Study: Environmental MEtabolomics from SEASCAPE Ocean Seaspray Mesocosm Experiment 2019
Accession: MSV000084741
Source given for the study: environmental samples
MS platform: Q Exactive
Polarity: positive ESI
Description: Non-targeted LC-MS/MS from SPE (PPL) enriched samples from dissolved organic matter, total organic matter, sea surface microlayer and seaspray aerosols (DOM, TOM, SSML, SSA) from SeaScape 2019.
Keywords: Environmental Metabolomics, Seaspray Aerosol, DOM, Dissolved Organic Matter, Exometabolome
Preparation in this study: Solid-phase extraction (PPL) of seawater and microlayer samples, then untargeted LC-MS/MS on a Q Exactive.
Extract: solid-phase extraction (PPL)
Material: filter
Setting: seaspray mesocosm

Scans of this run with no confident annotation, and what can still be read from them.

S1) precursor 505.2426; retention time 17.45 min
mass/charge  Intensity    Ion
69.070       336          C5H9+
70.073       16
87.080       37
99.007       70           C4H3O3+
117.018      44           C4H5O4+
149.023      969          C8H5O3+
150.027      69
167.034      375          C8H7O4+
168.037      27
185.044      41           C8H9O5+
185.081      73           C9H13O4+
217.086      700          C13H13O3+
218.089      93
235.096      357          C13H15O4+
236.100      43
253.107      1000         C13H17O5+
254.110      140
303.159      56           C18H23O4+
321.170      349          C18H25O5+
322.173      66
407.243      16
419.171      11
Interpretation: Tentative composition C27H37O9+. Confidence 0.64.

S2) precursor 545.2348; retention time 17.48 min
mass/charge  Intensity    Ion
69.070       21           C5H9+
139.000      10
149.023      53           C8H5O3+
167.034      39           C8H7O4+
185.080      7
217.086      54           C13H13O3+
218.087      7
225.073      82           C9H14NaO5+
226.078      9
235.096      15
253.107      125          C13H17O5+
254.110      16
257.078      13
275.088      7
293.136      8
321.169      304          C18H25O5+
322.173      57
343.151      13
361.162      115          C18H26NaO6+
362.165      21
373.088      38           C17H18NaO8+
374.093      5
459.162      471          C22H28NaO9+ loss of C5H10O
460.166      108
545.235      1000         precursor
Interpretation: Likely formula C27H38O10 ([M+Na]+, ion C27H38NaO10+). Confidence 0.88.

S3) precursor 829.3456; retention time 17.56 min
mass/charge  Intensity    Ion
149.023      23
190.862      10
195.063      380          C8H12NaO4+
209.078      129          C9H14NaO4+
213.073      105          C8H14NaO5+
227.090      47           C9H16NaO5+
244.239      11
275.342      11
281.100      1000         C12H18NaO6+
295.115      570          C13H20NaO6+
299.110      177          C12H20NaO7+
300.144      11
313.126      113          C13H22NaO7+
367.136      617          C16H24NaO8+
381.152      485          C17H26NaO8+
385.148      87
399.162      163          C17H28NaO9+
453.174      257          C20H30NaO10+
467.189      219          C21H32NaO10+
471.185      35
485.201      98           C23H33O11+
505.180      11
539.210      62
553.224      103          C25H38NaO12+
557.218      24
571.240      47
639.257      20
777.106      11
Interpretation: Tentative composition C37H58NaO19+. Confidence 0.59.

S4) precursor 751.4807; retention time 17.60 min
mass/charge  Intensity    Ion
75.918       15
107.894      15
115.000      17
134.009      18
149.024      16
155.873      13
173.071      15
173.985      13
217.202      14
249.917      15
260.158      15
267.756      15
282.844      14
331.209      35
332.895      14
357.063      14
359.950      16
371.244      17
385.220      30
416.243      16
429.282      16
501.302      27
544.348      29
621.418      26
666.292      18
679.459      1000         C33H68NaO12+ loss of C3H4O2
680.462      344
751.481      709          precursor
Interpretation: Likely formula C36H72O14 ([M+Na]+, ion C36H72NaO14+). Likely class: Organooxygen compounds. Another ion of the same compound would help confirm this. Confidence 0.87.

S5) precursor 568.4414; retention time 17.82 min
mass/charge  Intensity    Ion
57.033       1000         C3H5O+
59.049       405          C3H7O+
75.043       56           C3H7O2+
81.070       208          C6H9+
97.064       101          C6H9O+
99.080       385          C6H11O+
115.075      652          C6H11O2+
117.090      160          C6H13O2+
149.022      132          C8H5O3+
153.106      51
157.122      701          C9H17O2+
190.123      54           C12H16NO+
305.100      53
377.226      81
527.692      56
Interpretation: Likely formula C29H58O9 ([M+NH4]+, ion C29H62NO9+). Confidence 0.87.

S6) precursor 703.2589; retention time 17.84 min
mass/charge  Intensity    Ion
59.049       61           C3H7O+
69.002       34
89.059       37
99.007       189          C4H3O3+
141.090      92
143.033      65
149.023      1000         C8H5O3+
157.050      237          C7H9O4+
161.096      37
174.156      32
189.054      82           C11H9O3+
193.049      406          C10H9O4+
198.981      41
199.075      60           C13H11O2+
207.064      101
217.086      226          C13H13O3+
235.095      72           C13H15O4+
255.084      85
261.110      83
309.244      34
311.848      31
339.248      37
341.064      166          C18H13O7+
363.365      37
368.199      38
385.092      42           C20H17O8+
427.136      112
545.987      36
Interpretation: Tentative composition C35H43O15+. Confidence 0.67.

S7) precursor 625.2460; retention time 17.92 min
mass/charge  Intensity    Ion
195.063      333          C8H12NaO4+
196.066      24
281.099      1000         C12H18NaO6+
282.103      116
367.136      775          C16H24NaO8+
368.139      124
453.173      288          C20H30NaO10+
454.176      55
539.209      103          C24H36NaO12+ loss of C4H6O2
540.213      26
625.245      61           precursor
Interpretation: Tentatively CC1CC(=O)OC(C)CC(=O)OC(C)CC(=O)OC(C)CC(=O)OC(C)CC(=O)OC(C)CC(=O)OC(C)CC(=O)O1 (C28H42O14, [M+Na]+). Confidence 0.59.
Candidates for C28H42O14 [M+Na]+, with the chance of each: CC1CC(=O)OC(C)CC(=O)OC(C)CC(=O)OC(C)CC(=O)OC(C)CC(=O)OC(C)CC(=O)OC(C)CC(=O)O1 (59%); CCC1OC(=O)C(CC)OC(=O)C(CC)OC(=O)C(CC)OC(=O)C(CC)OC(=O)C(CC)OC(=O)C(CC)OC1=O (6%); none of these (35%)

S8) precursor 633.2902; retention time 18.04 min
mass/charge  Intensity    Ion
59.049       47           C3H7O+
69.069       47           C5H9+
143.048      35
149.023      1000         C8H5O3+
149.991      19
167.033      30
171.042      21
171.938      19
189.055      260          C11H9O3+
202.247      19
207.065      331          C11H11O4+
217.086      198          C13H13O3+
235.095      64           C13H15O4+
253.107      96           C13H17O5+
275.128      73           C16H19O4+
293.138      116          C16H21O5+
310.070      18
323.147      53
351.178      48
355.078      50
373.089      64
383.113      128          C21H19O7+
385.125      41
401.123      102          C21H21O8+
441.151      112
447.278      18
509.710      18
633.283      23           precursor
Interpretation: Tentative composition C33H45O12+. Confidence 0.58.

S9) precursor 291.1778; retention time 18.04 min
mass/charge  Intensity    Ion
69.070       31           C5H9+
83.085       68           C6H11+
97.101       66           C7H13+
109.101      16           C8H13+
149.042      32           C9H9S+
151.058      15           C9H11S+
161.042      25           C10H9S+
163.057      62           C10H11S+
165.073      27           C10H13S+
167.053      23           C9H11OS+
175.058      59           C11H11S+
177.073      68           C11H13S+
179.089      15           C11H15S+
181.068      45           C10H13OS+
189.073      170          C12H13S+
191.089      59           C12H15S+
195.085      20
203.089      303          C13H15S+ loss of C5H12O
205.105      28           C13H17S+ loss of C5H10O
217.104      146          C14H17S+ loss of C4H10O
231.120      53           C15H19S+ loss of C3H8O
240.187      28
241.195      49           C18H25+ loss of H2OS
245.135      19
249.185      49
273.167      31           C18H25S+ loss of H2O
274.175      23
291.178      1000         precursor
Interpretation: Tentative composition C18H27OS+. Confidence 0.90.

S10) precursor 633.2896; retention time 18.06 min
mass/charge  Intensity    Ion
50.917       65
69.069       87           C5H9+
99.969       37
115.086      40
143.986      38
149.023      1000         C8H5O3+
189.055      250          C11H9O3+
207.065      226          C11H11O4+
212.232      40
217.086      196          C13H13O3+
253.106      76           C13H17O5+
275.126      102
308.331      39
347.144      40
355.078      85
373.089      87
383.112      142          C21H19O7+
385.126      42
394.908      41
401.119      93
412.199      40
441.152      96
504.695      49
Interpretation: Tentative composition C33H45O12+. Confidence 0.58.

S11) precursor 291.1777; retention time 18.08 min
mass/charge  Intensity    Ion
55.054       14           C4H7+
69.070       23           C5H9+
83.085       49           C6H11+
97.101       63           C7H13+
109.101      14           C8H13+
149.042      23           C9H9S+
151.057      12           C9H11S+
161.042      14           C10H9S+
163.057      64           C10H11S+
165.073      32           C10H13S+
167.052      24           C9H11OS+
175.058      46           C11H11S+
177.073      51           C11H13S+
181.068      35           C10H13OS+
189.073      156          C12H13S+
191.089      45           C12H15S+
195.084      13           C11H15OS+ loss of C7H12
203.089      285          C13H15S+ loss of C5H12O
205.105      27           C13H17S+ loss of C5H10O
217.104      101          C14H17S+ loss of C4H10O
231.120      34           C15H19S+ loss of C3H8O
240.188      13
241.195      15           C18H25+ loss of H2OS
245.134      13
249.184      17
273.166      25           C18H25S+ loss of H2O
274.175      13
291.177      1000         precursor
Interpretation: Tentative composition C18H27OS+. Confidence 0.82.

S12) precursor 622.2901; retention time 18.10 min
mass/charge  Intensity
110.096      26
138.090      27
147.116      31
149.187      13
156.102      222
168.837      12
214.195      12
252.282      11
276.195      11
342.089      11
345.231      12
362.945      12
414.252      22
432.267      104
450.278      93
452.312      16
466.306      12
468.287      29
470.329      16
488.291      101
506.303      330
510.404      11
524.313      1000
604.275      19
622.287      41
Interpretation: Neutral losses: H3PO4 to 524.313. Low-mass fragments fit 156.102 C8H14NO2+. No confident formula. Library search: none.

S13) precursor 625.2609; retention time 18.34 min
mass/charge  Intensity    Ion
126.069      26
127.120      30
149.022      64           C8H5O3+
159.135      26
163.039      26           C9H7O3+
253.104      52           C11H18NaO5+
275.088      85
350.773      27
373.162      421          C19H26NaO6+
405.327      42
427.071      27
482.031      26
509.173      56
539.189      222
625.260      1000         precursor
Interpretation: Likely formula C32H42O11 ([M+Na]+, ion C32H42NaO11+). Confidence 0.72.

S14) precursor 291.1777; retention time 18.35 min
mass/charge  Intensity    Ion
69.070       41           C5H9+
83.085       71           C6H11+
97.101       78           C7H13+
149.042      44           C9H9S+
151.058      26           C9H11S+
153.037      61           C8H9OS+
161.042      58           C10H9S+
163.058      81           C10H11S+
165.073      47           C10H13S+
167.053      41           C9H11OS+
175.058      134          C11H11S+
177.073      89           C11H13S+
179.089      25           C11H15S+
181.068      116          C10H13OS+
189.073      231          C12H13S+
191.089      60           C12H15S+
195.084      47           C11H15OS+ loss of C7H12
203.089      340          C13H15S+ loss of C5H12O
205.105      43           C13H17S+ loss of C5H10O
217.105      240          C14H17S+ loss of C4H10O
231.120      125          C15H19S+ loss of C3H8O
240.187      32
241.195      28           C18H25+ loss of H2OS
245.135      31           C16H21S+ loss of C2H6O
273.166      49           C18H25S+ loss of H2O
273.221      29
274.176      29
291.178      1000         precursor
Interpretation: Tentative composition C18H27OS+. Confidence 0.90.

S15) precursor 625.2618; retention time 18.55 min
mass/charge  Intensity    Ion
139.073      23
149.023      37           C8H5O3+
167.033      13
171.004      12
207.064      14
217.085      28           C13H13O3+
235.096      12
253.107      53           C13H17O5+
257.078      15
305.100      49           C14H18NaO6+
306.103      12
321.170      118          C18H25O5+
322.172      17
351.181      36
373.162      52           C19H26NaO6+
374.165      11
423.105      49           C21H20NaO8+
424.110      11
509.178      645          C26H30NaO9+
510.181      206
511.185      23
539.189      151
540.190      46
625.262      1000         precursor
Interpretation: Likely formula C32H42O11 ([M+Na]+, ion C32H42NaO11+). Confidence 0.86.

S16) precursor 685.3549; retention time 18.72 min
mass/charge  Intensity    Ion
53.961       48
65.073       42
113.884      46
140.985      42
149.022      143          C8H5O3+
151.198      43
153.010      40
243.951      51
247.236      41
333.312      41           C21H42NaO+
343.188      456          C19H28NaO4+
392.882      40
393.149      50
483.048      50
559.916      46
629.189      48
641.365      1000         C35H54NaO9+ loss of CO2
685.353      550          precursor
Interpretation: Likely formula C36H54O11 ([M+Na]+, ion C36H54NaO11+). This scan alone may not settle the call. Confidence 0.88.

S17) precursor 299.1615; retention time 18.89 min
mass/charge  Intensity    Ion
55.054       341          C4H7+
57.070       937          C4H9+
83.085       804          C6H11+
95.085       149          C7H11+
98.984       613          H4O4P+
101.096      1000         C6H13O+
109.100      174          C8H13+
123.116      163          C9H15+
124.999      171          C2H6O4P+
135.116      105          C10H15+
137.132      107          C10H17+
143.010      531          C2H8O5P+
151.147      94
177.163      126
183.116      141
187.110      96
197.132      127
199.073      840          C6H16O5P+
211.147      186
225.127      106
239.141      133          C10H24O4P+ loss of C2H4O2
239.178      165
253.195      252
257.191      196
263.177      134
281.152      132
281.190      359
282.142      170
Interpretation: Tentatively Bis(2-butoxyethyl) hydrogen phosphate, CCCCOCCOP(=O)(O)OCCOCCCC (C12H27O6P, [M+H]+). Confidence 0.68.
Candidates for C12H27O6P [M+H]+, with the chance of each: Bis(2-butoxyethyl) hydrogen phosphate, CCCCOCCOP(=O)(O)OCCOCCCC (68%); none of these (32%)

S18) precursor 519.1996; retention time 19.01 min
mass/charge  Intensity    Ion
93.057       19
106.065      788          C7H8N+
107.068      38
108.081      265          C7H10N+
109.084      10
120.081      24
132.044      1000         C8H6NO+
133.048      53
150.055      27
162.052      71           C7H7F3N+
225.102      274
226.106      28
239.118      69
251.081      18
293.090      243          C15H12F3N2O+
294.093      31
346.135      26
358.155      150          C22H20N3O2+
359.158      26
451.099      12
459.181      15
Interpretation: Likely formula C29H25F3N4O2 ([M+H]+, ion C29H26F3N4O2+). Confidence 0.85.

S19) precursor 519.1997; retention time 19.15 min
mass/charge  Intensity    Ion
91.054       15
93.057       68
106.065      1000         C7H8N+
107.068      85
108.080      726          C7H10N+
109.084      56
132.044      699          C8H6NO+
133.048      63
162.052      124          C7H7F3N+
225.102      53           C14H13N2O+
235.086      17
293.090      33
332.174      10
346.135      14
358.155      46           C22H20N3O2+
359.158      16
412.127      40
413.130      11
459.181      27
Interpretation: Likely formula C29H25F3N4O2 ([M+H]+, ion C29H26F3N4O2+). Confidence 0.86.
